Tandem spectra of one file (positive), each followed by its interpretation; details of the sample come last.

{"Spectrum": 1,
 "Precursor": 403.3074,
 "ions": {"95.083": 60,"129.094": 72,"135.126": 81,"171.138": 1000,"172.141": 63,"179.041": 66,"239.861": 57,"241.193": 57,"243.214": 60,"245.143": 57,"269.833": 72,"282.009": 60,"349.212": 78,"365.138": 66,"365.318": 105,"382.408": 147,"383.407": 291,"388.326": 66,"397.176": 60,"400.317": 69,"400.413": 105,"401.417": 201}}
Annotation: [M+H]+ of C22H42O6; a weak lead is Triethylene glycol bis(2-ethylhexanoate), CCCCC(CC)C(=O)OCCOCCOCCOC(=O)C(CC)CCCC or something close to it. This scan alone may not settle the call. It comes off at 7.4 min.
Annotated peaks: 95.083: C7H11+; 171.138: C10H19O2+
Structure candidates for C22H42O6 [M+H]+, most likely first: Triethylene glycol bis(2-ethylhexanoate), CCCCC(CC)C(=O)OCCOCCOCCOC(=O)C(CC)CCCC 0.40; CCCCC(CC)C(=O)OC(C)OCCOC(C)OC(=O)C(CC)CCCC 0.04; none of these 0.56

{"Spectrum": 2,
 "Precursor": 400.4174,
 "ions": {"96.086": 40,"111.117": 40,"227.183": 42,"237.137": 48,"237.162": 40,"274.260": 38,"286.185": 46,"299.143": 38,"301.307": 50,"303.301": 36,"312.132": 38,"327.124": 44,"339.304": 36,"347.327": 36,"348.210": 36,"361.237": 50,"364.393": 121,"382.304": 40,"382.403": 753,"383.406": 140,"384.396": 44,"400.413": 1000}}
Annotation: Best ion formula, uncertain: C25H54NO2+. This scan alone may not settle the call. It comes off at 7.4 min.
Annotated peaks: 111.117: C8H15+; 301.307: C19H41O2+ loss of C6H13N; 364.393: C25H50N+ loss of 2 H2O; 382.403: C25H52NO+ loss of H2O; 400.413: precursor

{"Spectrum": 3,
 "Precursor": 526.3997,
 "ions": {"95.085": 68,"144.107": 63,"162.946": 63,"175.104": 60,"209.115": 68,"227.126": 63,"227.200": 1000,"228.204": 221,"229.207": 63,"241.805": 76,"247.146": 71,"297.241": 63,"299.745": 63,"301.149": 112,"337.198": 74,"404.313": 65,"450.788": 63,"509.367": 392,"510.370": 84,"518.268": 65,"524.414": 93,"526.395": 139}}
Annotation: [M+NH4]+ of C26H52O9; a weak lead is CCCCCCCCCCCC(=O)OCCOCCOCCOCCOCCOCCOCCO or something close to it. This scan alone may not settle the call. It comes off at 6.3 min.
Annotated peaks: 95.085: C7H11+; 209.115: C12H17O3+; 227.126: C12H19O4+; 227.200: C14H27O2+; 247.146: C19H19+; 301.149: C11H25O9+; 509.367: C26H53O9+ loss of NH3; 526.395: precursor
Structure candidates for C26H52O9 [M+NH4]+, most likely first: CCCCCCCCCCCC(=O)OCCOCCOCCOCCOCCOCCOCCO 0.57; none of these 0.43

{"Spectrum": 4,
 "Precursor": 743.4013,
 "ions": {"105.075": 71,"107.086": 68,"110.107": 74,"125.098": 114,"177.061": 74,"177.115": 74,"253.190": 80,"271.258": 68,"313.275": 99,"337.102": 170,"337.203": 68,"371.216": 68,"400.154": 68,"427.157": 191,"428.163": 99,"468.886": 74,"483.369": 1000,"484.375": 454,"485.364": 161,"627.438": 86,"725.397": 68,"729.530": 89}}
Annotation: Tentatively the lipid PI 25:1;O2 (C34H63O15P, [M+H]+). It comes off at 6.6 min.
Annotated peaks: 107.086: C8H11+; 253.190: C12H30O3P+; 271.258: C17H35O2+; 313.275: C19H37O3+; 427.157: C13H32O13P+; 485.364: C31H49O4+

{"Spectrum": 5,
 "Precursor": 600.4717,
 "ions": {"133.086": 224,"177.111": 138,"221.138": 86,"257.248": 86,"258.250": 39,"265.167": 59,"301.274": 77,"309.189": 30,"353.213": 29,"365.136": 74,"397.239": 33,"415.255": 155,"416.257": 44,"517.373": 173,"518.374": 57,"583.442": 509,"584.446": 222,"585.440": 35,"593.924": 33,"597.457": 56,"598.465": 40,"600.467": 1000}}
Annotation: [M+NH4]+ of C30H62O10; probably Polidocanol, CCCCCCCCCCCCOCCOCCOCCOCCOCCOCCOCCOCCOCCO or a near isomer. It comes off at 6.6 min.
Annotated peaks: 133.086: C6H13O3+; 177.111: C8H17O4+; 221.138: C10H21O5+; 257.248: C16H33O2+; 301.274: C18H37O3+; 309.189: C14H29O7+; 415.255: C18H39O10+ loss of C12H27N; 583.442: C30H63O10+ loss of NH3
Structure candidates for C30H62O10 [M+NH4]+, most likely first: Polidocanol, CCCCCCCCCCCCOCCOCCOCCOCCOCCOCCOCCOCCOCCO 0.71; none of these 0.29

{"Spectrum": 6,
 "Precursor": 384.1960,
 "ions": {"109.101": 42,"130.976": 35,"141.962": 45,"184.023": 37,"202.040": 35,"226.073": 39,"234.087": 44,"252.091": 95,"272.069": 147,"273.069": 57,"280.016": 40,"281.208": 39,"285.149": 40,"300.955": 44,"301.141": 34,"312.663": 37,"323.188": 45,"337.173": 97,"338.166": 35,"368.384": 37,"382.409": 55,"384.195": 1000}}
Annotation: Best ion formula, uncertain: C24H27NNaO2+. This ion alone may not settle the call. It comes off at 7.3 min.

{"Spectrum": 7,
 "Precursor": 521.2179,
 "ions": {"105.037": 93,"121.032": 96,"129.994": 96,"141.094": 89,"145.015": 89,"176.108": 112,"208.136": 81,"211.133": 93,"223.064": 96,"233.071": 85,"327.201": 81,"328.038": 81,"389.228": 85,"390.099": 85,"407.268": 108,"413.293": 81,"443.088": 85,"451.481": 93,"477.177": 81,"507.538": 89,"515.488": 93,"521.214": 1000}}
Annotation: Best ion formula, uncertain: C28H34NaO8+. This ion alone may not settle the call. It comes off at 6.8 min.

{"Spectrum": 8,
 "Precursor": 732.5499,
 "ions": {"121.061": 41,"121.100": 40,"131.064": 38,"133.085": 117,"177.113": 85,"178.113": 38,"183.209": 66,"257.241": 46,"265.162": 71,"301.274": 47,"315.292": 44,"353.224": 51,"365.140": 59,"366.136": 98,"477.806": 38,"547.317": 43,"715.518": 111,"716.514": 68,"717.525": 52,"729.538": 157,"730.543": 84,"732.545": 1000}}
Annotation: Best ion formula, uncertain: C36H78NO13+. It comes off at 6.6 min.

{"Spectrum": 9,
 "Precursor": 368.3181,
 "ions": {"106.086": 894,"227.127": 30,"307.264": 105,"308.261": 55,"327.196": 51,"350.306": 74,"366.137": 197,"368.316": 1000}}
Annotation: Tentatively the lipid FA 18:2 amide of diethanolamine (C22H41NO3, [M+H]+). It comes off at 6.4 min.
Annotated peaks: 106.086: C4H12NO2+; 307.264: C20H35O2+ loss of C2H7NO; 350.306: C22H40NO2+ loss of H2O; 368.316: precursor

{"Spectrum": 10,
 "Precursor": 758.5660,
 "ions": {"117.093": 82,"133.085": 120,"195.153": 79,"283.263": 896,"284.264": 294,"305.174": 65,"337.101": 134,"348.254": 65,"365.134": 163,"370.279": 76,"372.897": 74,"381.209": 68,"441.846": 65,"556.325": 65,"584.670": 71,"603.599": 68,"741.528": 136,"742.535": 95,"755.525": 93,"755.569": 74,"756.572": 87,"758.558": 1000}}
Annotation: [M+NH4]+ of C38H76O13; a weak lead is CCCCCCCCCCCCCCCC(=O)OCCOCCOCCOCCOCCOCCOCCOCCOCCOCCOCCO or something close to it. This scan alone may not settle the call. It comes off at 7.5 min.
Annotated peaks: 133.085: C6H13O3+; 283.263: C18H35O2+; 305.174: C18H25O4+; 348.254: C21H34NO3+; 381.209: C17H33O9+; 741.528: C38H77O13+ loss of NH3; 742.535: C37H76NO13+ loss of CH4; 758.558: precursor
Structure candidates for C38H76O13 [M+NH4]+, most likely first: CCCCCCCCCCCCCCCC(=O)OCCOCCOCCOCCOCCOCCOCCOCCOCCOCCOCCO 0.60; none of these 0.40

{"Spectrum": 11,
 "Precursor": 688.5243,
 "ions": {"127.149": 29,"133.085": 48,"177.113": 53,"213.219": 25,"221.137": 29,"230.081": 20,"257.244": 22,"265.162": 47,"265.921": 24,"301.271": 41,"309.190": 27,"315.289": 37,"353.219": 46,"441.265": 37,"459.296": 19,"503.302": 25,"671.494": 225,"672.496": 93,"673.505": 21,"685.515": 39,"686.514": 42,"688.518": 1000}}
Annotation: Best ion formula, uncertain: C34H74NO12+. This scan alone may not settle the call. It comes off at 6.6 min.
Annotated peaks: 127.149: C9H19+; 133.085: C6H13O3+; 213.219: C14H29O+; 221.137: C10H21O5+; 230.081: C13H12NO3+; 257.244: C16H33O2+; 265.162: C12H25O6+; 301.271: C18H37O3+; 309.190: C14H29O7+; 315.289: C19H39O3+; 503.302: C22H47O12+ loss of C12H27N; 671.494: C34H71O12+ loss of NH3; 688.518: precursor

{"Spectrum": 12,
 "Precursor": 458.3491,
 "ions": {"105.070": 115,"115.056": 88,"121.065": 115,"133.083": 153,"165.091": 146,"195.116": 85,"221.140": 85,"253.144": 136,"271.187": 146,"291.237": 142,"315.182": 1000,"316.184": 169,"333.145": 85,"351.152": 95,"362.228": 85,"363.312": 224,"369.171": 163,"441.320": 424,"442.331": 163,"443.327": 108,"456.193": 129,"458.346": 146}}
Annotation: The ion is C25H48NO6+. This scan alone may not settle the call. It comes off at 6.5 min.
Annotated peaks: 105.070: C8H9+; 121.065: C8H9O+; 165.091: C10H13O2+; 195.116: C15H15+; 271.187: C15H27O4+ loss of C10H21NO2; 315.182: C16H27O6+ loss of C9H21N; 441.320: C25H45O6+ loss of NH3; 458.346: precursor

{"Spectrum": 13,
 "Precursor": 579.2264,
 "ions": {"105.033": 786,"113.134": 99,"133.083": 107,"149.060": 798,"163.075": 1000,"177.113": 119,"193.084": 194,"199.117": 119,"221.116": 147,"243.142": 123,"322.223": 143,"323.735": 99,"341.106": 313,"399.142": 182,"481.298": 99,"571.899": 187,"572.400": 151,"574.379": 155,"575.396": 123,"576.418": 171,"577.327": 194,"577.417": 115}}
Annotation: Best ion formula, uncertain: C32H35O10+. This scan alone may not settle the call. It comes off at 6.5 min.
Annotated peaks: 105.033: C7H5O+; 113.134: C8H17+; 149.060: C9H9O2+; 163.075: C10H11O2+; 177.113: C8H17O4+; 193.084: C11H13O3+; 221.116: C13H17O3+; 399.142: C22H23O7+ loss of C10H12O3

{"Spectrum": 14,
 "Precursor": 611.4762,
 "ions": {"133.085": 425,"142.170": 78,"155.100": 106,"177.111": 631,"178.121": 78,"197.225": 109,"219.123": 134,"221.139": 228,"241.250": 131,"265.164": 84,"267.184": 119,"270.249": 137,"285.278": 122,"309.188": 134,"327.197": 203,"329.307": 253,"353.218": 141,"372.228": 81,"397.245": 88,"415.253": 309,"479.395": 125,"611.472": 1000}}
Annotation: Best ion formula, uncertain: C32H67O10+. It comes off at 7.3 min.
Annotated peaks: 133.085: C6H13O3+; 177.111: C8H17O4+; 197.225: C14H29+; 219.123: C10H19O5+; 221.139: C10H21O5+; 241.250: C16H33O+; 265.164: C12H25O6+; 285.278: C18H37O2+; 309.188: C14H29O7+; 329.307: C20H41O3+; 353.218: C16H33O8+; 397.245: C18H37O9+; 415.253: C18H39O10+ loss of C14H28; 479.395: C26H55O7+ loss of C6H12O3; 611.472: precursor
Structure candidates for C32H66O10 [M+H]+, most likely first: CCCCCCCCCCCCCCOCCOCCOCCOCCOCCOCCOCCOCCOCCO 0.38; CC(C)(C)OCCCCCCCCCCCCOCCOCCOCCOCCOCCOCCOCCOCCO 0.04; CCCCCCCCCCCCOCCCCOCCOCCOCCOCCOCCOCCOCCOCCO 0.03; CCCCCCCCCCCCOCCC(C)OCCOCCOCCOCCOCCOCCOCCOCCO 0.03; none of these 0.52

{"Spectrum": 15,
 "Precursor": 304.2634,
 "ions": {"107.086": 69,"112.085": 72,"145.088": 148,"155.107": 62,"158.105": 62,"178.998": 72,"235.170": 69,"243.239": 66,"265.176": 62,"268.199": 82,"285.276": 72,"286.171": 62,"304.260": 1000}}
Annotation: The ion is C18H35NNaO+. This ion alone may not settle the call. It comes off at 7.2 min.

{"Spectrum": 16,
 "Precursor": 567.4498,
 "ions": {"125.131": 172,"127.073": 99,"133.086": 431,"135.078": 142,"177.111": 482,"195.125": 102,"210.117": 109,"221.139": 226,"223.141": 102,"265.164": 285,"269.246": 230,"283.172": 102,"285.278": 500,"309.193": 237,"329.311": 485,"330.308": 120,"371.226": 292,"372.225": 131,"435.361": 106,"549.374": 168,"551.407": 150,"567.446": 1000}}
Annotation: Best ion formula, uncertain: C30H63O9+. It comes off at 7.3 min.
Annotated peaks: 125.131: C9H17+; 127.073: C7H11O2+; 133.086: C6H13O3+; 135.078: C9H11O+; 177.111: C8H17O4+; 221.139: C10H21O5+; 265.164: C12H25O6+; 269.246: C17H33O2+; 283.172: C12H27O7+; 285.278: C18H37O2+; 371.226: C16H35O9+ loss of C14H28; 435.361: C24H51O6+ loss of C6H12O3; 551.407: C29H59O9+ loss of CH4; 567.446: precursor
Structure candidates for C30H62O9 [M+H]+, most likely first: CCCCCCCCCCCCCCOCCOCCOCCOCCOCCOCCOCCOCCO 0.42; none of these 0.58

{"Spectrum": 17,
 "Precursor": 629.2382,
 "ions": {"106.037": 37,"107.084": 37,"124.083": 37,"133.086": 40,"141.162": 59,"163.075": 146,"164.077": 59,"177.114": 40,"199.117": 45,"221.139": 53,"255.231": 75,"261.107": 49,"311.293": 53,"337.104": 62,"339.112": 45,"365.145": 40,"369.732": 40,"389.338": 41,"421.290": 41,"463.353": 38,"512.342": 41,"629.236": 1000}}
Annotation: Best ion formula, uncertain: C36H37O10+. This ion alone may not settle the call. It comes off at 7.0 min.

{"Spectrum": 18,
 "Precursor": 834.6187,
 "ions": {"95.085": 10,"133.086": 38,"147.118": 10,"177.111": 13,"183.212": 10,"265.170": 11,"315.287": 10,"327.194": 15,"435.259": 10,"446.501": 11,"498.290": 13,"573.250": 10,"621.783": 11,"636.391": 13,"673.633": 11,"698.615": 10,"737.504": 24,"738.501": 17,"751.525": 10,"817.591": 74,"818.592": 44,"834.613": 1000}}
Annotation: Best ion formula, uncertain: C41H88NO15+. This scan alone may not settle the call. It comes off at 6.7 min.

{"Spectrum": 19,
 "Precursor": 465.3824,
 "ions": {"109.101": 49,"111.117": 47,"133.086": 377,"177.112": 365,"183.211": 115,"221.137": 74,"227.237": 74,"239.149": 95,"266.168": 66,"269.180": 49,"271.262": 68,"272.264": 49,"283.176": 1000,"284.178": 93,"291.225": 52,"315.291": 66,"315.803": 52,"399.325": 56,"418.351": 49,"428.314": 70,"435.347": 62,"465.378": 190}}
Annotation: Best ion formula, uncertain: C25H53O7+. This scan alone may not settle the call. It comes off at 6.8 min.
Annotated peaks: 109.101: C8H13+; 111.117: C8H15+; 183.211: C13H27+; 227.237: C15H31O+; 239.149: C10H23O6+; 271.262: C17H35O2+ loss of C8H18O5; 283.176: C12H27O7+ loss of C13H26; 315.291: C19H39O3+ loss of C6H14O4; 465.378: precursor
Structure candidates for C25H52O7 [M+H]+, most likely first: CCCCCCCCCCCCCOCCOCCOCCOCCOCCOCCO 0.18; CCCCCCCCC(CCCC)OCCOCCOCCOCCOCCOCCO 0.04; CCCCCCCC(CCCCC)OCCOCCOCCOCCOCCOCCO 0.04; CC(C)CCCCCCCCCCOCCOCCOCCOCCOCCOCCO 0.04; CCCCCCC(CCCCC)COCCOCCOCCOCCOCCOCCO 0.03; none of these 0.67

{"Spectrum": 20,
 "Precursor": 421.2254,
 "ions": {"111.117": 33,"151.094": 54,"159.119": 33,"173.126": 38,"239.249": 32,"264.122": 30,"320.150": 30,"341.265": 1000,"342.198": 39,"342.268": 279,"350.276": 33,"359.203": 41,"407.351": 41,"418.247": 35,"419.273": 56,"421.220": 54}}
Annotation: [M+Na]+ of C18H38O7S; a weak lead is 2-[2-(2-dodecoxyethoxy)ethoxy]ethyl hydrogen sulfate, CCCCCCCCCCCCOCCOCCOCCOS(=O)(=O)O or something close to it. It comes off at 6.4 min.
Annotated peaks: 151.094: C6H15O4+; 341.265: C18H38NaO4+ loss of SO3; 359.203: C16H32NaO7+ loss of C2H6S; 421.220: precursor
Structure candidates for C18H38O7S [M+Na]+, most likely first: 2-[2-(2-dodecoxyethoxy)ethoxy]ethyl hydrogen sulfate, CCCCCCCCCCCCOCCOCCOCCOS(=O)(=O)O 0.53; none of these 0.47

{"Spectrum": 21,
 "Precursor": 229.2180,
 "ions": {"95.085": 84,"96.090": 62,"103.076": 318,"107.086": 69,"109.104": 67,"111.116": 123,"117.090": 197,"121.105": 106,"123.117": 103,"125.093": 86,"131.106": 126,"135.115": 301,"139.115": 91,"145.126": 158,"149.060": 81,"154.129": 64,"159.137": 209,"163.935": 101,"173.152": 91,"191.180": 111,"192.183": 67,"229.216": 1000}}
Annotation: Best ion formula, uncertain: C14H29O2+. It comes off at 7.0 min.

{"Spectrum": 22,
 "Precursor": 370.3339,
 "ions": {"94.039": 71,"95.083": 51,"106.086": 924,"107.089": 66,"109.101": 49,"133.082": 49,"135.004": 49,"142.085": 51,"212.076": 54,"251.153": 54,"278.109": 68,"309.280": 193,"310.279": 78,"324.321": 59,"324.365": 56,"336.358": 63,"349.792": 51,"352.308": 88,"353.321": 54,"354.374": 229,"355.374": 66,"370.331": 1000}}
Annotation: Best ion formula, uncertain: C22H44NO3+. It comes off at 6.8 min.
Annotated peaks: 95.083: C7H11+; 106.086: C4H12NO2+; 109.101: C8H13+; 142.085: C7H12NO2+; 309.280: C20H37O2+ loss of C2H7NO; 324.321: C21H42NO+ loss of CH2O2; 370.331: precursor

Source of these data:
Organism: Homo sapiens
MS platform: maXis
Run details: material: skin swab
Study: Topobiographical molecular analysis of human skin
